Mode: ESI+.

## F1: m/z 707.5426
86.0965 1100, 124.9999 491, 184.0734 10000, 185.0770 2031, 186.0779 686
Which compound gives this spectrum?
[M+H]+ of PC 30:0, C38H76NO8P. The selected precursor is its M+1 isotope peak. Eluted at 3.9 min.

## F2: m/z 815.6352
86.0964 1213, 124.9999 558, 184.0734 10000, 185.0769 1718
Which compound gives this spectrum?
Likely the lipid PC 38:2 (C46H88NO8P, [M+H]+). The selected precursor is its M+1 isotope peak. Eluted at 4.2 min.

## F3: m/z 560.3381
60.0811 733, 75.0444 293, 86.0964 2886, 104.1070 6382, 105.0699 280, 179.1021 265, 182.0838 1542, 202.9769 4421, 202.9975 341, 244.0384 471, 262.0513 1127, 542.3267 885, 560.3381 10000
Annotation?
Losses from the precursor: H2O to 542.3267. Fragments with one fitting formula: 104.1070 C5H14NO+, 86.0964 C5H12N+, 60.0811 C3H10N+. Commonly read as 104.1070 (choline), 86.0964 (leucine or isoleucine immonium), though other structures fit. Eluted at 4.7 min.

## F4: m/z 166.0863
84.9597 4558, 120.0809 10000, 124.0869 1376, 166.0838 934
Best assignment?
[M+H]+ of C9H11NO2, probably Phenylalanine, NC(Cc1ccccc1)C(=O)O. Eluted at 5.2 min.
Structure candidates for C9H11NO2 [M+H]+, most likely first: 0.82 Phenylalanine, NC(Cc1ccccc1)C(=O)O; 0.18 not listed
Peaks: m/z 120.0809 C8H10N+ phenylalanine immonium

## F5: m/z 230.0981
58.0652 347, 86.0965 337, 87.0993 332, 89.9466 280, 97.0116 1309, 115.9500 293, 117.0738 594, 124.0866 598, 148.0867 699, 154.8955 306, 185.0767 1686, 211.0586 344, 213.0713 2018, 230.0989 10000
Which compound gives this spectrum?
Losses from the precursor: NH3 to 213.0713, CH3NO to 185.0767. Fragments with one fitting formula: 86.0965 C5H12N+, 58.0652 C3H8N+. Commonly read as 86.0965 (leucine or isoleucine immonium), though other structures fit. Eluted at 5.2 min.

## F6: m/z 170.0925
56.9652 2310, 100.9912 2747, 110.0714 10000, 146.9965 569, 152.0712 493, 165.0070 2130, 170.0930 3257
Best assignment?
Tentatively Histidine methyl ester, COC(=O)C(N)Cc1c[nH]cn1 (C7H11N3O2, [M+H]+). Eluted at 5.4 min.
Structure candidates for C7H11N3O2 [M+H]+, most likely first: 0.50 Histidine methyl ester, COC(=O)C(N)Cc1c[nH]cn1; 0.03 CC(=O)OC(N)Cc1cnc[nH]1 (in silico); 0.47 not listed
Peaks: m/z 170.0930 precursor; m/z 110.0714 C5H8N3+ (C2H4O2 lost)

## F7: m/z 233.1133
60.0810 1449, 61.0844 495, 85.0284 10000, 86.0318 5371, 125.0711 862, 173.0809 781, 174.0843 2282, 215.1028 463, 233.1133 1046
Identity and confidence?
Likely formula C9H16N2O5 ([M+H]+, ion C9H17N2O5+). A better scan would help confirm this. Eluted at 6.1 min.
Structure candidates for C9H16N2O5 [M+H]+, most likely first: 0.13 CC(O)c1ncc(C(O)C(O)C(O)CO)[nH]1; 0.06 Cc1ncc(C(O)C(O)C(O)C(O)CO)[nH]1 (in silico); 0.06 OCC(O)C(O)C(O)C(O)Cc1cnc[nH]1 (in silico); 0.75 not listed
Peaks: m/z 233.1133 precursor; m/z 215.1028 C9H15N2O4+ (H2O lost); m/z 173.0809 C8H13O4+ (CH4N2O lost); m/z 125.0711 C6H9N2O+; m/z 85.0284 C4H5O2+; m/z 60.0810 C3H10N+

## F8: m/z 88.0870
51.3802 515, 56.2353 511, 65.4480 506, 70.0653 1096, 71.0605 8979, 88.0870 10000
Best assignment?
Likely formula C3H9N3 ([M+H]+, ion C3H10N3+). Eluted at 6.4 min.
Peaks: m/z 88.0870 precursor; m/z 71.0605 C3H7N2+ (NH3 lost)

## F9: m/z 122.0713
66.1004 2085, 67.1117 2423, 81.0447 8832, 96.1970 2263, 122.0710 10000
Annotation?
The ion is C6H8N3+. A better scan would help confirm this. Eluted at 6.9 min.
Peaks: m/z 122.0710 precursor; m/z 81.0447 C4H5N2+ (C2H3N lost)

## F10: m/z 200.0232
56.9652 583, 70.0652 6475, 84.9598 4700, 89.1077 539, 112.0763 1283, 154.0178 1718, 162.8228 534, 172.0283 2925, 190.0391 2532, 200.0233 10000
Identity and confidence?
Probably not a sample metabolite as such: calcium adduct ion, CaC6H10NO4+. Eluted at 7.2 min.

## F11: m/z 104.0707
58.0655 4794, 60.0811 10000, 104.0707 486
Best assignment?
Likely formula C4H9NO2 ([M+H]+, ion C4H10NO2+). Eluted at 7.2 min.
Peaks: m/z 104.0707 precursor; m/z 60.0811 C3H10N+ (CO2 lost); m/z 58.0655 C3H8N+ (CH2O2 lost)

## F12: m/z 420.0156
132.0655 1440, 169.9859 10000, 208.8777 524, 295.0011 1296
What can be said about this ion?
Reads as inorganic or metal-containing ion. Eluted at 8.5 min.

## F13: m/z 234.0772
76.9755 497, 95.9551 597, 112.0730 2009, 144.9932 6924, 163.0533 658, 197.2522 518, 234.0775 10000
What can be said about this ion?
Tentative composition C7H17NNaO4S+. Likely class: Organic sulfonic acids and derivatives. Eluted at 8.6 min.
Structure candidates for C7H17NO4S [M+Na]+, most likely first: 0.16 C[N+](C)(CCO)CCCS(=O)(=O)[O-]; 0.84 not listed
Peaks: m/z 234.0775 precursor; m/z 144.9932 C3H6NaO3S+ (C4H11NO lost); m/z 112.0730 C4H11NNaO+

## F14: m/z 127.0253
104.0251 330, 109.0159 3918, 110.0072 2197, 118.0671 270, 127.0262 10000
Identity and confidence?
Tentative composition C2H8NO3S+. The selected precursor is its M+1 isotope peak. Eluted at 8.7 min.

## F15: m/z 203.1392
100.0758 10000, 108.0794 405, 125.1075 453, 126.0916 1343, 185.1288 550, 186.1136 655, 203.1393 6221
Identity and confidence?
Tentatively N-Acetylisoputreanine, CC(=O)NCCCNCCCC(=O)O (C9H18N2O3, [M+H]+). Likely class: Carboxylic acids and derivatives. Eluted at 8.9 min.
Structure candidates for C9H18N2O3 [M+H]+, most likely first: 0.67 N-Acetylisoputreanine, CC(=O)NCCCNCCCC(=O)O; 0.33 not listed
Peaks: m/z 203.1393 precursor; m/z 186.1136 C9H16NO3+ (NH3 lost); m/z 185.1288 C9H17N2O2+ (H2O lost); m/z 126.0916 C7H12NO+ (C2H7NO2 lost); m/z 125.1075 C7H13N2+ (C2H6O3 lost); m/z 100.0758 C5H10NO+

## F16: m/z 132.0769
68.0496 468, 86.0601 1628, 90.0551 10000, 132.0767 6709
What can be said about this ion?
[M+H]+ of C4H9N3O2, probably Creatine, CN(CC(=O)O)C(=N)N. Likely class: Carboxylic acids and derivatives. Eluted at 9.1 min.
Structure candidates for C4H9N3O2 [M+H]+, most likely first: 0.87 Creatine, CN(CC(=O)O)C(=N)N; 0.13 not listed
Peaks: m/z 132.0767 precursor; m/z 90.0551 C3H8NO2+ (CH2N2 lost)

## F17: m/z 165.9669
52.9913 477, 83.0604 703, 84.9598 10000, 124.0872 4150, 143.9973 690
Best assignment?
No confident match or formula. Eluted at 9.2 min.

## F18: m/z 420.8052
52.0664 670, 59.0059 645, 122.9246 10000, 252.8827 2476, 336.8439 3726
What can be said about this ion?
Reads as inorganic or metal-containing ion. Eluted at 9.3 min.

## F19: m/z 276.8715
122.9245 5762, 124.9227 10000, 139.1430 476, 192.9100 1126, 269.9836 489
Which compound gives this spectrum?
Reads as inorganic or metal-containing ion. Eluted at 9.4 min.

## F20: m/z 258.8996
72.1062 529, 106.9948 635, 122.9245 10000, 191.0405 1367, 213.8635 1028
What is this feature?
Reads as inorganic or metal-containing ion. Eluted at 10.0 min.

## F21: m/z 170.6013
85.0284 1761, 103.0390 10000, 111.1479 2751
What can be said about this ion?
No annotation. Eluted at 10.2 min.

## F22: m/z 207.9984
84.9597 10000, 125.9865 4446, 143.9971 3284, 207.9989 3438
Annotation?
Reads as inorganic or metal-containing ion. Eluted at 10.8 min.

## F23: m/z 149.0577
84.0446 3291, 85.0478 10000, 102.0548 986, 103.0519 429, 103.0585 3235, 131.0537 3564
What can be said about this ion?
Fragments with one fitting formula: 84.0446 C4H6NO+. Commonly read as 84.0446 (glutamate or glutamine fragment), though other structures fit. Eluted at 10.9 min.

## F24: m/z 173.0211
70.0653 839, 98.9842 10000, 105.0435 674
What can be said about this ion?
Tentative composition C3H10O6P+. This spectrum alone may not be enough to confirm it. Eluted at 10.9 min.
Structure candidates for C3H9O6P [M+H]+, most likely first: 0.38 Glycerol 3-phosphate, O=P(O)(O)OCC(O)CO; 0.10 Glycerol 2-phosphate, O=P(O)(O)OC(CO)CO; 0.52 not listed
Peaks: m/z 98.9842 H4O4P+ (C3H6O2 lost)

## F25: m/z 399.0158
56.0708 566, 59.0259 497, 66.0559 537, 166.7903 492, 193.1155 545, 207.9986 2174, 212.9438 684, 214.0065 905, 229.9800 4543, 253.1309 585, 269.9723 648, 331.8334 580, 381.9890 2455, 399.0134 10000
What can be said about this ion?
Losses from the precursor: NH3 to 381.9890, C5H7NO3 to 269.9723. Eluted at 10.9 min.

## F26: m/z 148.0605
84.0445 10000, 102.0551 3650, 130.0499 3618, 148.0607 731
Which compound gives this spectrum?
[M+H]+ of C5H9NO4, probably glutamic acid, NC(CCC(=O)O)C(=O)O. Likely class: Carboxylic acids and derivatives. Eluted at 11.2 min.
Structure candidates for C5H9NO4 [M+H]+, most likely first: 0.76 glutamic acid, NC(CCC(=O)O)C(=O)O; 0.24 not listed
Peaks: m/z 148.0607 precursor; m/z 130.0499 C5H8NO3+ (H2O lost); m/z 102.0551 C4H8NO2+ (CH2O2 lost); m/z 84.0445 C4H6NO+ (CH2O2 + H2O lost)

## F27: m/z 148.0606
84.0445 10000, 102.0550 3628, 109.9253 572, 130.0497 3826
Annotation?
Likely glutamic acid, NC(CCC(=O)O)C(=O)O or a close isomer (C5H9NO4, [M+H]+). Eluted at 15.6 min.
Structure candidates for C5H9NO4 [M+H]+, most likely first: 0.47 glutamic acid, NC(CCC(=O)O)C(=O)O; 0.53 not listed
Peaks: m/z 130.0497 C5H8NO3+ (H2O lost); m/z 102.0550 C4H8NO2+ (CH2O2 lost); m/z 84.0445 C4H6NO+ (CH2O2 + H2O lost)

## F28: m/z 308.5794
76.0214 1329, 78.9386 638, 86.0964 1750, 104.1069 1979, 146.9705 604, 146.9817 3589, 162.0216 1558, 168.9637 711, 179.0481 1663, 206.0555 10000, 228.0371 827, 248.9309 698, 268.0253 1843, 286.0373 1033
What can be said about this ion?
Fragments with one fitting formula: 104.1069 C5H14NO+, 86.0964 C5H12N+. Commonly read as 104.1069 (choline), 86.0964 (leucine or isoleucine immonium), though other structures fit. Eluted at 17.0 min.

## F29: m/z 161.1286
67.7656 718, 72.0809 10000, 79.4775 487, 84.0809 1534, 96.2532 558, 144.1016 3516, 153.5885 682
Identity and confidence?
The ion is C7H17N2O2+. Likely class: Carboxylic acids and derivatives. Eluted at 21.6 min.
Peaks: m/z 144.1016 C7H14NO2+ (NH3 lost); m/z 84.0809 C5H10N+ (C2H7NO2 lost); m/z 72.0809 C4H10N+ (C3H7NO2 lost)

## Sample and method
Mass spectrometer: Q Exactive HF
Preparation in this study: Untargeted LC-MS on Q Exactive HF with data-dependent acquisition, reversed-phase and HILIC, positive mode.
Method: HILIC, positive mode, DDA
Run type: pooled QC
Project: Metabolomics Workbench ST001429 - GNPS MYC regulates ribosome biogenesis and mitochondrial gene expression programs through its interaction with Host Cell Factor-1
